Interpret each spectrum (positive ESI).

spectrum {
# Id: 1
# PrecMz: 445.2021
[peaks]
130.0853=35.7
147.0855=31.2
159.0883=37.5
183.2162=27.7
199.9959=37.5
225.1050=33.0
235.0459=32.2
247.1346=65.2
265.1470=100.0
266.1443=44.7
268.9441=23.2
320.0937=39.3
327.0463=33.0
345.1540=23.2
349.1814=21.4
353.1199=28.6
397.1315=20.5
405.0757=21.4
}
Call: Best ion formula, uncertain: C21H33O10+. A better scan would help confirm this. Much of the strong signal is not assigned to this ion. Eluted at 2.9 min.

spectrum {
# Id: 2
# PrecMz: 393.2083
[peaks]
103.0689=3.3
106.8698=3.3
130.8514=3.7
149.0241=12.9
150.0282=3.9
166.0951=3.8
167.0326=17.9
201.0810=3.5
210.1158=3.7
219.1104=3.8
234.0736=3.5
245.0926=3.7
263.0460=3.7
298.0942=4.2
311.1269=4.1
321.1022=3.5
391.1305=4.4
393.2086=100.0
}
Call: Tentatively Glabrol, CC(C)=CCc1cc(C2CC(=O)c3ccc(O)c(CC=C(C)C)c3O2)ccc1O (C25H28O4, [M+H]+). Eluted at 3.2 min.

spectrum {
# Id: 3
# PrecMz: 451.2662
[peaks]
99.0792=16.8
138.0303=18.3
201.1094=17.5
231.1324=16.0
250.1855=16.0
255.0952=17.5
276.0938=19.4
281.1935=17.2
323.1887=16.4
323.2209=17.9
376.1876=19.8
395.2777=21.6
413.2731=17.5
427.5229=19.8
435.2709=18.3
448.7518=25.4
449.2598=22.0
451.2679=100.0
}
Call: Best ion formula, uncertain: C23H40NaO7+. This spectrum alone may not be enough to confirm it. Much of the strong signal is not assigned to this ion. Eluted at 4.5 min.

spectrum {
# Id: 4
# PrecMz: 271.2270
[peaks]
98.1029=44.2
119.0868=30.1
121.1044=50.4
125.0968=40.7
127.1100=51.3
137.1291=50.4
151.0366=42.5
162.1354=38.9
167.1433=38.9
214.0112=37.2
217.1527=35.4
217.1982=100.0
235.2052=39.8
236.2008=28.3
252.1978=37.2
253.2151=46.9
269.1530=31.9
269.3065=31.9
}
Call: Best ion formula, uncertain: C16H31O3+. Much of the strong signal is not assigned to this ion. Eluted at 6.3 min.

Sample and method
Source: Homo sapiens
Mass spectrometer: maXis
Preparation in this study: Moist swabs (50% ethanol), extracted in ethanol-water (1:1); reverse-phase C18 LC, ESI positive, Bruker maXis Impact MS/MS.
Run details: clinical group: healthy; extract: ethanol-water (1:1); method: electrospray ionization (positive), C18 reverse phase, maXis Impact; material: skin swab
Title: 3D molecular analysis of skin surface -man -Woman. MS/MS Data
